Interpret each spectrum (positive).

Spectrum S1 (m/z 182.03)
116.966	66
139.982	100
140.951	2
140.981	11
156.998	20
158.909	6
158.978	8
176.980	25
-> Reads as inorganic or metal-containing ion. Confidence 0.80. Retention time: 12.0 min.

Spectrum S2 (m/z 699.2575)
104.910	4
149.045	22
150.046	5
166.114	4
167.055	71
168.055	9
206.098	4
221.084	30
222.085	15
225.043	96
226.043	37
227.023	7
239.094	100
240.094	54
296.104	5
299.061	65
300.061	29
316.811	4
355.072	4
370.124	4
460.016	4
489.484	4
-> Fragments with one fitting formula: 168.055 C10H6N3+, 149.045 C5H9O5+. Retention time: 9.5 min.

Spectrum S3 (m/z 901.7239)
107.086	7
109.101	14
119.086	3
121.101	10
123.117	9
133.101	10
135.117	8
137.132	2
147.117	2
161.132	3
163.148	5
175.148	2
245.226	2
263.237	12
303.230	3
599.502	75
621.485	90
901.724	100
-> Fragments with one fitting formula: 163.148 C12H19+, 135.117 C10H15+, 133.101 C10H13+, 123.117 C9H15+, 109.101 C8H13+, 107.086 C8H11+. Retention time: 11.3 min.

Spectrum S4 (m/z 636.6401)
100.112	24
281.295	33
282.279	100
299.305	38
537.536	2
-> Fragments with one fitting formula: 100.112 C6H14N+. Retention time: 9.2 min.

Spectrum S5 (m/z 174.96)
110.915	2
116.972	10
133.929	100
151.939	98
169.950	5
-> Reads as inorganic or metal-containing ion. Confidence 0.80. Retention time: 11.6 min.

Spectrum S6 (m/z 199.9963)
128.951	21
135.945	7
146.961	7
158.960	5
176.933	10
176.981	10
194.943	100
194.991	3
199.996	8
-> Reads as inorganic or metal-containing ion. Confidence 0.65. Retention time: 12.0 min.

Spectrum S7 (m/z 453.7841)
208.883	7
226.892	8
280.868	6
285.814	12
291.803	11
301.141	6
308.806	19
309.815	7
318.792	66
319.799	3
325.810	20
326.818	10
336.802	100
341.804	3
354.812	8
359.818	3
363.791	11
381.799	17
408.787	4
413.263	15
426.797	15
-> Reads as inorganic or metal-containing ion. Confidence 0.80. Retention time: 11.0 min.

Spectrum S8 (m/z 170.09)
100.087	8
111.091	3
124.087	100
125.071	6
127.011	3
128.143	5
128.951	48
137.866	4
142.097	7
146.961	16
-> Fragments with one fitting formula: 100.087 C4H10N3+. Retention time: 10.6 min.

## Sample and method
Listed for the study as a whole: Homo sapiens, Felis catus
Instrument: qExactive
Preparation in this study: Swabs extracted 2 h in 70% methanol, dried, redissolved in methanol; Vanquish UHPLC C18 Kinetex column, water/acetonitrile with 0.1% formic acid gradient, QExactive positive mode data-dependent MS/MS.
Extract: 70% methanol swab extract
Method: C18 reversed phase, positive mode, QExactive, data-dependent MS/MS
Study: Fermentation Festival Samples GNPS
Accession: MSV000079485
